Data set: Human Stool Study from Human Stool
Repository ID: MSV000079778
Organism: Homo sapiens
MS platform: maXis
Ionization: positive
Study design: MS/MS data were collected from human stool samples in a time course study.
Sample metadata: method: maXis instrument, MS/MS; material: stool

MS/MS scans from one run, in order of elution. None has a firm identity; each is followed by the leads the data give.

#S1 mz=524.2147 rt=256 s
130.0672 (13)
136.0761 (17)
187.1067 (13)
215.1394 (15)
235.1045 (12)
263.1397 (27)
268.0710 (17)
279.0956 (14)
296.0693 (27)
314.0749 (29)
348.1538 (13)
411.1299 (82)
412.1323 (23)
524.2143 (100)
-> Unknown.

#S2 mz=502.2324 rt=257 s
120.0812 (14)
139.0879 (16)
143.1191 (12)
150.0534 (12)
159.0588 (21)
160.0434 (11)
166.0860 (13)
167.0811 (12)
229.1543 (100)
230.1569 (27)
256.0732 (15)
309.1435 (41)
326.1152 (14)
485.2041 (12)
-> Small ions: 143.1191 C7H15N2O+, 139.0879 C7H11N2O+, 120.0812 C8H10N+. Ranked ion formulas (unconfirmed): C19H41N3O8PS+, score 0.10; C21H36N5O7S+, score 0.09.

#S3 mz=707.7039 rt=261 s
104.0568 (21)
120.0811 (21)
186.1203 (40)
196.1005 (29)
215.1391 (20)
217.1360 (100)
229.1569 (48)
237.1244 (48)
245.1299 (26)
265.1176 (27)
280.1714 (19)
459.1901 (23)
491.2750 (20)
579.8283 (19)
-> Small ions: 120.0811 C8H10N+. Possible markers: 120.0811 (phenylalanine immonium).

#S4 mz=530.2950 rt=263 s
106.0506 (58) = C3H8NO3+
120.0809 (93) = C8H10N+
145.0626 (50)
163.0711 (100) = C5H11N2O4+
183.1478 (80)
191.1183 (80) = C11H15N2O+
211.1413 (44) = C6H19N4O4+
219.1117 (72) = C12H15N2O2+
239.1141 (36) = C10H15N4O3+
242.1477 (66) = C6H20N5O5+
244.1262 (39) = C5H18N5O6+
257.1233 (54) = C10H17N4O4+
332.1938 (44) = C13H26N5O5+
370.2096 (48)
-> Best ion formula, uncertain: C27H40N5O6+. The call may need more than this one scan.

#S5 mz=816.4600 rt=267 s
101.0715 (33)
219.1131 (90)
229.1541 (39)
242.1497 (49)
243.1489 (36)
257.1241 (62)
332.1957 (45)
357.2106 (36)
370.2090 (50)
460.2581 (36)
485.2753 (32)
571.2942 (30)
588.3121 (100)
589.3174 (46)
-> Small ions: 101.0715 C4H9N2O+.

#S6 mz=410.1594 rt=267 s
120.0810 (100) = C8H10N+
121.0849 (29)
129.0673 (18)
131.1187 (17)
183.1500 (17)
191.1182 (55)
219.1143 (22)
229.1562 (25)
242.1489 (24)
272.0902 (19) = C15H14NO4+
273.1019 (17)
285.1000 (34)
392.1492 (68) = C23H22NO5+
410.1574 (87) = C23H24NO6+ precursor
-> C23H24NO6+; most likely C23H23NO6 as [M+H]+. No structure assigned. A better scan would help confirm this.

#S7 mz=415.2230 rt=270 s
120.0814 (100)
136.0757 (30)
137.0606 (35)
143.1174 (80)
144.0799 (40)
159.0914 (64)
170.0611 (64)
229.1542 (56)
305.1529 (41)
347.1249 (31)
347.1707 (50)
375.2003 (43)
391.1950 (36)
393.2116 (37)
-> Small ions: 159.0914 C10H11N2+, 120.0814 C8H10N+. Possible markers: 159.0914 (tryptophan immonium), 120.0814 (phenylalanine immonium).

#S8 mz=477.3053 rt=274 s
120.0804 (34) = C8H10N+
136.0776 (20)
159.0913 (10) = C10H11N2+
166.0865 (11) = C9H12NO2+
173.1317 (15) = C13H17+
185.1648 (34) = C10H21N2O+
201.1224 (9) = C9H17N2O3+
205.0964 (9) = C11H13N2O2+
213.1602 (22) = C11H21N2O2+
220.1515 (12)
229.1541 (100) = C11H21N2O3+
230.1567 (28)
341.1730 (10)
475.2487 (10)
-> Best ion formula, uncertain: C25H41N4O5+.

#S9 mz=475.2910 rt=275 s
120.0815 (21) = C8H10N+
121.0861 (8)
143.1188 (6) = C7H15N2O+
169.1318 (6)
183.1493 (6) = C10H19N2O+
196.1067 (8) = C9H14N3O2+
217.1355 (9)
219.1478 (18) = C13H19N2O+
229.1543 (100) = C11H21N2O3+
230.1579 (14)
245.1296 (5) = C14H17N2O2+
263.1384 (13) = C14H19N2O3+
282.1159 (6)
445.2170 (7)
-> Best ion formula, uncertain: C25H39N4O5+.

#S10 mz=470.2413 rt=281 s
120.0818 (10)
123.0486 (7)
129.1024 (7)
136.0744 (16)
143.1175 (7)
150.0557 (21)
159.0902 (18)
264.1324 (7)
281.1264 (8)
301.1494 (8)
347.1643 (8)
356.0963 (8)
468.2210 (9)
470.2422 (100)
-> Small ions: 120.0818 C8H10N+. Possible markers: 120.0818 (phenylalanine immonium).

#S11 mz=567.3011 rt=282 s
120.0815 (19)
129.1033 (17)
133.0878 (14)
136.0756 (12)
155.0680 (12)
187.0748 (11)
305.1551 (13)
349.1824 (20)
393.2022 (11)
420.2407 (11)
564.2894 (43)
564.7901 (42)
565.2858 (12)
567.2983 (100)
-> Small ions: 129.1033 C6H13N2O+, 120.0815 C8H10N+. Possible markers: 120.0815 (phenylalanine immonium).

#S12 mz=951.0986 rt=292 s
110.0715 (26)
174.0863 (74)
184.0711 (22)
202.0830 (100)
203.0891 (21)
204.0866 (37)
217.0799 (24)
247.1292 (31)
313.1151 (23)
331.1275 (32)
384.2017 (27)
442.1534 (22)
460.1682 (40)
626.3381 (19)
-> Small ions: 174.0863 C6H12N3O3+.

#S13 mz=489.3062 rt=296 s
120.0814 (11) = C8H10N+
159.0917 (18) = C10H11N2+
166.0853 (25) = C9H12NO2+
180.1006 (13)
182.0784 (11) = C4H12N3O5+
187.0863 (11) = C11H11N2O+
189.0176 (14)
199.1803 (25) = C11H23N2O+
210.0785 (11)
217.1377 (19)
233.1622 (10)
263.1384 (100) = C14H19N2O3+
264.1420 (17)
358.1733 (11) = C19H24N3O4+
-> C26H41N4O5+; most likely C26H40N4O5 as [M+H]+. No structure assigned. Class: Polypeptides. A better scan would help confirm this.
Ranked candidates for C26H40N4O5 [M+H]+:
- CCC(C)C(NC(=O)C(N)CC(C)C)C(=O)N1CCCC1C(=O)NC(Cc1ccccc1)C(=O)O (in silico), p=0.05
- CCC(C)C(N)C(=O)NC(C(=O)N1CCCC1C(=O)NC(Cc1ccccc1)C(=O)O)C(C)CC (in silico), p=0.04
- CC(C)CC(N)C(=O)NC(CC(C)C)C(=O)N1CCCC1C(=O)NC(Cc1ccccc1)C(=O)O (in silico), p=0.03
- CCC(C)C(N)C(=O)NC(CC(C)C)C(=O)N1CCCC1C(=O)NC(Cc1ccccc1)C(=O)O (in silico), p=0.03
- something else, p=0.85

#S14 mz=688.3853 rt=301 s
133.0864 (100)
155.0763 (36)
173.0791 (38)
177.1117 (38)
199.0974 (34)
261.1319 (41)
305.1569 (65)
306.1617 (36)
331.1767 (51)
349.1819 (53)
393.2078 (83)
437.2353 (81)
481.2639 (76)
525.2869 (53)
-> No confident match or formula.

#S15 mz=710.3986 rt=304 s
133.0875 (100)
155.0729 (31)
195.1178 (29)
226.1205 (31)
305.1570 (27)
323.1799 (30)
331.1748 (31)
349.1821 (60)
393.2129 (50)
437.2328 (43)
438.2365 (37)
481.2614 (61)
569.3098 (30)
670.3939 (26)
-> Not annotated.
